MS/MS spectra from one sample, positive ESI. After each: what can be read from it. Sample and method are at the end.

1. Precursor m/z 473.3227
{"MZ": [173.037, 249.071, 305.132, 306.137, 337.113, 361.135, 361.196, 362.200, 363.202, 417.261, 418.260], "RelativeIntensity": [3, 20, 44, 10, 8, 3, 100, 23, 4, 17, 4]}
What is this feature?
Likely formula C29H45O3P ([M+H]+, ion C29H46O3P+). Some main peaks are unassigned, so the spectrum may be mixed. It comes off at 560 s.

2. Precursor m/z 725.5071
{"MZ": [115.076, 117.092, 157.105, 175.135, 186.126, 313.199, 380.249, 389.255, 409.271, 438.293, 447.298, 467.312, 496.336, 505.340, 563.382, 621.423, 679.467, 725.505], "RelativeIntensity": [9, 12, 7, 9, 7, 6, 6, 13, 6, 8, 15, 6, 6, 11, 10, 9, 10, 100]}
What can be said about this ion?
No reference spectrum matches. Formula: undetermined. Precursor loses C2H6O to 679.467. By mass alone: 117.092 C6H13O2+. It comes off at 558 s.

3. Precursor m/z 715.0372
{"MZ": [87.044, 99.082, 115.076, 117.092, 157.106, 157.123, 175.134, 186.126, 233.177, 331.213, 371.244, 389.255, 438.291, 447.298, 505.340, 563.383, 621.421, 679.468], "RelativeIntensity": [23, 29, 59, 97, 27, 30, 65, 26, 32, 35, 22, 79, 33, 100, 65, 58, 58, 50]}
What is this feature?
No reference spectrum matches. Formula: undetermined. By mass alone: 157.123 C9H17O2+, 99.082 C6H11O+, 87.044 C4H7O2+. It comes off at 556 s.

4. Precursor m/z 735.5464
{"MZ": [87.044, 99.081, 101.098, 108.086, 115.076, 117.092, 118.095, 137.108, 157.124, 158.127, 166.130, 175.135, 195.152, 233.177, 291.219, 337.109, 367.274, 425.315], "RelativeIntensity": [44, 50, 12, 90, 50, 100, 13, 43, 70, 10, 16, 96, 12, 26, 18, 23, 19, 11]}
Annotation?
Best ion formula, uncertain: C42H76N2O6P+. A better scan would help confirm this. It comes off at 566 s.

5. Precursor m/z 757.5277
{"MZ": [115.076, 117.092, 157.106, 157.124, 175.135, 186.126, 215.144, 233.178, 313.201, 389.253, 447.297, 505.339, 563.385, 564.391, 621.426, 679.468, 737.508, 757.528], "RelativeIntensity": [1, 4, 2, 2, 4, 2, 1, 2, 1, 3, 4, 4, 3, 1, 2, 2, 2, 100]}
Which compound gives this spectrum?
Best ion formula, uncertain: C42H75N2NaO6P+. Another ion of the same compound would help confirm this. It comes off at 565 s.

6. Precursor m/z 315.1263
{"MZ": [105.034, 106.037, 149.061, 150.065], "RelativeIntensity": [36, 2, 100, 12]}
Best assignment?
Best ion formula, uncertain: C18H19O5+. Some main peaks are unassigned, so the spectrum may be mixed. It comes off at 545 s.

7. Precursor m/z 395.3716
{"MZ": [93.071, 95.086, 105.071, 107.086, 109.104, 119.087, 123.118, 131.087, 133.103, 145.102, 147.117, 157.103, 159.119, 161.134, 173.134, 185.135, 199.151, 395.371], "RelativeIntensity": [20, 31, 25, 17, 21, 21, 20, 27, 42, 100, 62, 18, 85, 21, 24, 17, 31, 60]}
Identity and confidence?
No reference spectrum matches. Formula: undetermined. By mass alone: 123.118 C9H15+, 107.086 C8H11+, 95.086 C7H11+, 93.071 C7H9+. It comes off at 556 s.

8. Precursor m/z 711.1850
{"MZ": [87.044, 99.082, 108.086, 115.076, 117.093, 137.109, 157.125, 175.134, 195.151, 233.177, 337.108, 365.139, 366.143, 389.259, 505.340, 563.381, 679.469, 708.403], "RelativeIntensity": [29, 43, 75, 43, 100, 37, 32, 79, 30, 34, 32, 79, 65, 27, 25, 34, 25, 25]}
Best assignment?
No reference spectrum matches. Formula: undetermined. By mass alone: 137.109 C8H13N2+, 87.044 C4H7O2+. It comes off at 557 s.

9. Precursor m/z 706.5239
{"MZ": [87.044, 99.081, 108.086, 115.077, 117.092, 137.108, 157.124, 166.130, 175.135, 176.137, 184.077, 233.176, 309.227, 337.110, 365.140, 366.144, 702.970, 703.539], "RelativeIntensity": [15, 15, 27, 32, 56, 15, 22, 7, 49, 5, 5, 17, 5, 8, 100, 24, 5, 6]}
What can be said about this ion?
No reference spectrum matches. Formula: undetermined. By mass alone: 137.108 C8H13N2+, 115.077 C6H11O2+, 87.044 C4H7O2+. It comes off at 553 s.

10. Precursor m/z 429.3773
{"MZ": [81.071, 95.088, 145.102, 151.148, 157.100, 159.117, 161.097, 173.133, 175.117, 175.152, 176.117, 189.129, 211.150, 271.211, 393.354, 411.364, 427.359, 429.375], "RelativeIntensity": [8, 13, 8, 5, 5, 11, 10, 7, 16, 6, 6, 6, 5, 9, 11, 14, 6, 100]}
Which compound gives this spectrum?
Likely formula C29H48O2 ([M+H]+, ion C29H49O2+). Likely class: Steroids and steroid derivatives. A better scan would help confirm this. It comes off at 567 s.
Structure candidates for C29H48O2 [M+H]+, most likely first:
- CCC(CCC(C)C1CCC2C3C(=O)C=C4CC(O)CCC4(C)C3CCC12C)C(C)C: 0.40
- CCC(CCC(C)C1CCC2C3C(C=O)=C4CC(O)CCC4(C)C3CCC12C)C(C)C: 0.07
- CCC(CCC(C)C1CCC2C3C(=O)C(=O)C4CCCCC4(C)C3CCC12C)C(C)C: 0.04
- 1alpha-Hydroxyvitamin D5, C=C1C(=CC=C2CCCC3(C)C2CCC3C(C)CCC(CC)C(C)C)CC(O)CC1O: 0.03
- not listed: 0.46

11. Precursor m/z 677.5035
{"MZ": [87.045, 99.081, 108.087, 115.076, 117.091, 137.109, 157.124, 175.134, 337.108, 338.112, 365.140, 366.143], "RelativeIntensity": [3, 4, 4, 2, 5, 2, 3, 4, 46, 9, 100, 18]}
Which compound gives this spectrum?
Best ion formula, uncertain: C37H70N2NaO7+. A better scan would help confirm this. It comes off at 545 s.

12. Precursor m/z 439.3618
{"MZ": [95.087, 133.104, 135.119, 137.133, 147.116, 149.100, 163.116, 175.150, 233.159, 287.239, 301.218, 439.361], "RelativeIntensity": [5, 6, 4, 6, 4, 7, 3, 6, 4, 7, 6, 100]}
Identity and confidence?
The ion is C30H47O2+. A better scan would help confirm this. It comes off at 549 s.

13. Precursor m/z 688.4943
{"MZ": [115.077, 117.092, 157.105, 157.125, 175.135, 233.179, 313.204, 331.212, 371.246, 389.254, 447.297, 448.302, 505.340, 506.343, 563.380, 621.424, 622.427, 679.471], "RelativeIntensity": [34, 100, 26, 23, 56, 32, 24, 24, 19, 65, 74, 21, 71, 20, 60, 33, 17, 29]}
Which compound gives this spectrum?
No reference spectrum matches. Formula: undetermined. By mass alone: 117.092 C6H13O2+. It comes off at 543 s.

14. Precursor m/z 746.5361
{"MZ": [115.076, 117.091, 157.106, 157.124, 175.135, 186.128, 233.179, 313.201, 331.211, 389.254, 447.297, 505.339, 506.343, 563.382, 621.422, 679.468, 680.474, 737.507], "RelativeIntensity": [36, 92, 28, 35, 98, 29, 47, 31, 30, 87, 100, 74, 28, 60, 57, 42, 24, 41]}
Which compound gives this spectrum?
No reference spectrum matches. Formula: undetermined. By mass alone: 157.124 C9H17O2+. It comes off at 566 s.

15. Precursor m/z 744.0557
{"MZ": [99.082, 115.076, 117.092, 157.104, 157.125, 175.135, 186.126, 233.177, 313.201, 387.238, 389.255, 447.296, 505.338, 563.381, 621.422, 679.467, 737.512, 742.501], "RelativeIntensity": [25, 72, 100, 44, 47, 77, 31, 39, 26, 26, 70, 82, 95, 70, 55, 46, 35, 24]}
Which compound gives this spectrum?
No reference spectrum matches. Formula: undetermined. It comes off at 569 s.

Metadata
Organism or sample type: Homo sapiens
MS platform: maXis
Preparation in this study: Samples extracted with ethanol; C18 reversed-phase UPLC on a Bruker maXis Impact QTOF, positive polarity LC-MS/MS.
Material: oral cavity swab
Clinical group: healthy late preterm infant
Method: C18 RP-UPLC maXis Impact positive mode
